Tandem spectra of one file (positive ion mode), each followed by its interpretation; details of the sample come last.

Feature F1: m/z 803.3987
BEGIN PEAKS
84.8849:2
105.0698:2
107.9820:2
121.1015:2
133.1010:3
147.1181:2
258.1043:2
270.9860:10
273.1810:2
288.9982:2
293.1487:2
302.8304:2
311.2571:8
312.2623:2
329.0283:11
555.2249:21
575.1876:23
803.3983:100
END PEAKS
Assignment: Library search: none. Formula: undetermined. Small ions: 133.1010 C10H13+, 121.1015 C9H13+, 105.0698 C8H9+. It comes off at 11.7 min.

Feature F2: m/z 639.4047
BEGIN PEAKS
93.0699:4
105.0699:5 (C8H9+)
109.0648:3
119.0856:5 (C9H11+)
121.1012:16 (C9H13+)
145.1014:4
147.0806:4
149.0962:100 (C10H13O+)
151.0754:4
157.1014:4 (C12H13+)
159.0806:3
165.0910:7 (C10H13O2+)
171.1168:3
173.0962:4
185.0962:7 (C13H13O+)
203.1432:7 (C14H19O+)
215.1434:36 (C15H19O+)
221.1539:8 (C14H21O2+)
223.1120:14 (C16H15O+)
255.1743:7 (C18H23O+)
281.1896:10 (C20H25O+)
345.2216:6 (C25H29O+)
481.2947:4 (C30H41O5+)
547.3420:6 (C35H47O5+ (loss of C7H8))
639.4042:9 (C42H55O5+ precursor)
END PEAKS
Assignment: Tentative composition C42H55O5+. It comes off at 11.7 min.

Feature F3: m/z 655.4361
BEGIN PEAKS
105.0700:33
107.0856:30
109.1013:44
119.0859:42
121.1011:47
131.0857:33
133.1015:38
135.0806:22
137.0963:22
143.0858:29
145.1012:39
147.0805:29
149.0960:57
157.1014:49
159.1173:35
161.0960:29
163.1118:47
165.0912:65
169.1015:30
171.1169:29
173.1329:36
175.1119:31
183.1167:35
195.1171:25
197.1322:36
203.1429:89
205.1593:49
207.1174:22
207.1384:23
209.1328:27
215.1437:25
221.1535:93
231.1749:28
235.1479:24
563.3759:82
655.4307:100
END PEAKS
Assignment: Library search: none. Formula: undetermined. Small ions: 173.1329 C13H17+, 171.1169 C13H15+, 169.1015 C13H13+, 165.0912 C10H13O2+, 163.1118 C11H15O+, 159.1173 C12H15+, 157.1014 C12H13+, 149.0960 C10H13O+, 145.1012 C11H13+, 143.0858 C11H11+, 137.0963 C9H13O+, 135.0806 C9H11O+, 133.1015 C10H13+, 131.0857 C10H11+, 121.1011 C9H13+, 119.0859 C9H11+, 109.1013 C8H13+, 107.0856 C8H11+, 105.0700 C8H9+. It comes off at 11.7 min.

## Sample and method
Organism or sample type: Pseudo-nitzschia galaxiae
MS platform: Q-Exactive
Preparation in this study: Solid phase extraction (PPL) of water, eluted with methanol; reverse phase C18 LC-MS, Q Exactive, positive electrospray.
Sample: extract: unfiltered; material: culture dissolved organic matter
Project: Pseudonitzschia Metabolomes
MassIVE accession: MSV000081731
